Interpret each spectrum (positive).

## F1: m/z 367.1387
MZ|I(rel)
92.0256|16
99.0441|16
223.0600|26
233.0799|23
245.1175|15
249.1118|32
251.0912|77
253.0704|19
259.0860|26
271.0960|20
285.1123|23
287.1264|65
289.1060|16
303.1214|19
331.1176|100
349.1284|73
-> Mass differences fit H2O to 349.1284, 2 H2O to 331.1176. Likely formula C18H22O8 ([M+H]+, ion C18H23O8+).

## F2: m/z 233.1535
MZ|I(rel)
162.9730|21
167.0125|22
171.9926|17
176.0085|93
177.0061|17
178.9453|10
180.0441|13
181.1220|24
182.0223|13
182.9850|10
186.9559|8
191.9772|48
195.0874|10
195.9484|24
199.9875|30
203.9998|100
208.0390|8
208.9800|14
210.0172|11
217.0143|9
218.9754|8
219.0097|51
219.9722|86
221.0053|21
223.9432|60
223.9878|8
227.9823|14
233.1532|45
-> Tentative composition C15H21O2+. This scan alone may not settle the call. Much of the strong signal is not assigned to this ion.

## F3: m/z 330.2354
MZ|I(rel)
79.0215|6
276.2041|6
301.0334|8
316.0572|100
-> The ion is C18H33O5+. The selected precursor is its M+1 isotope peak.

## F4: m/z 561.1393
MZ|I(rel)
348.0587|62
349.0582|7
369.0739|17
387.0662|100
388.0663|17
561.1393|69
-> Tentative composition C30H25O11+. Another ion of the same compound would help confirm this.

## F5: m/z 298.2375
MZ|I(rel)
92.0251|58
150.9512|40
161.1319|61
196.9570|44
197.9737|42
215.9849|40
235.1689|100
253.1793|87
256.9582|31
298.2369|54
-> Mass differences fit C2H7N to 253.1793. Main product ions: 253.1793 C15H25O3+, 235.1689 C15H23O2+. Tentative composition C17H32NO3+.

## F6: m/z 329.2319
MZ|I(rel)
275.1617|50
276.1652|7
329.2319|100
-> The ion is C18H33O5+. This scan alone may not settle the call.

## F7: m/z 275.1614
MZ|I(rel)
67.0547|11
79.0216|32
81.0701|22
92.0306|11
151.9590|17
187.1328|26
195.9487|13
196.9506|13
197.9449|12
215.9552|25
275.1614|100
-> The ion is C15H24NaO3+. Another ion of the same compound would help confirm this.

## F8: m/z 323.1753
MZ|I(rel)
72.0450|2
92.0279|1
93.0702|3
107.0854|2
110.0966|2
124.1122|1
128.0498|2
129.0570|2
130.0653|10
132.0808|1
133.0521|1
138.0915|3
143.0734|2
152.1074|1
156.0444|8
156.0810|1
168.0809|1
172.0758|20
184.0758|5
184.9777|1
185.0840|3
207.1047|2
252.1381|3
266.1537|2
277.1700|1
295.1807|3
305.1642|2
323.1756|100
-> Mass differences fit H2O to 305.1642, CO to 295.1807. Fragment formulas: 295.1807 C19H23N2O+, 252.1381 C17H18NO+, 184.0758 C12H10NO+, 172.0758 C11H10NO+, 156.0444 C10H6NO+, 130.0653 C9H8N+. Tentatively C=CC1CN(C=O)CCC1CCC(=O)c1ccnc2ccccc12 (C20H22N2O2, [M+H]+).
Ranked candidates for C20H22N2O2 [M+H]+: C=CC1CN(C=O)CCC1CCC(=O)c1ccnc2ccccc12 (56%); something else (44%)

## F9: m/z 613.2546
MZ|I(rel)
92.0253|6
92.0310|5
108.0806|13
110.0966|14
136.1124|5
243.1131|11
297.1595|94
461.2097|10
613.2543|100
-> Fragments with one fitting formula: 136.1124 C9H14N+, 110.0966 C7H12N+, 108.0806 C7H10N+. Tentative formulas, best first: C35H37N2O8+ (92% of fragment height).

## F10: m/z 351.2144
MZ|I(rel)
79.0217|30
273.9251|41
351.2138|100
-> The ion is C18H32NaO5+. Another ion of the same compound would help confirm this.

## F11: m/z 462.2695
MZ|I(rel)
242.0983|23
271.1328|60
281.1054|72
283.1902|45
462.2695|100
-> Tentative composition C22H40NO9+. This scan alone may not settle the call.

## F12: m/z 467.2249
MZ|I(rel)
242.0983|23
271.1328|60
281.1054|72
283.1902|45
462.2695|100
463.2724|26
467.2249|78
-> Tentative composition C22H36NaO9+. Another ion of the same compound would help confirm this.

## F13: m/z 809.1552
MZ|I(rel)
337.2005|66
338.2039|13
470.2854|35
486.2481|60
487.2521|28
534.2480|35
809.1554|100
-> Tentative composition C38H33O20+. This scan alone may not settle the call.

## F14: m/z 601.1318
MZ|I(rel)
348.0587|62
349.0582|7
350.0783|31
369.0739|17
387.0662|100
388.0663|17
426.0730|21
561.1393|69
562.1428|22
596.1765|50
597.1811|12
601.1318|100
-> Tentative composition C30H26NaO12+. Another ion of the same compound would help confirm this.

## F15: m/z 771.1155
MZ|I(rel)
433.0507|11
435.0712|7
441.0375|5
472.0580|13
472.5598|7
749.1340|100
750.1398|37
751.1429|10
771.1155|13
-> The ion is C36H28NaO18+. Another ion of the same compound would help confirm this. Much of the strong signal is not assigned to this ion.

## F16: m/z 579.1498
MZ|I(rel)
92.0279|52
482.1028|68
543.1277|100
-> Tentative composition C30H27O12+. This scan alone may not settle the call.

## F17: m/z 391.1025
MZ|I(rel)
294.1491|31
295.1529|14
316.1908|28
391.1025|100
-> The ion is C19H19O9+. This scan alone may not settle the call.

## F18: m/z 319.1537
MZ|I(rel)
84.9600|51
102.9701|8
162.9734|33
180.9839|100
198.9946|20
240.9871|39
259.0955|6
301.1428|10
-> Mass differences fit H2O to 301.1428. Tentative composition C18H23O5+. This spectrum alone may not be enough to confirm it. Much of the strong signal is not assigned to this ion.

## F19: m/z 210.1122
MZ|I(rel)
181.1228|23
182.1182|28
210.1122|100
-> Mass differences fit CO to 182.1182. The ion is C11H16NO3+. This scan alone may not settle the call.
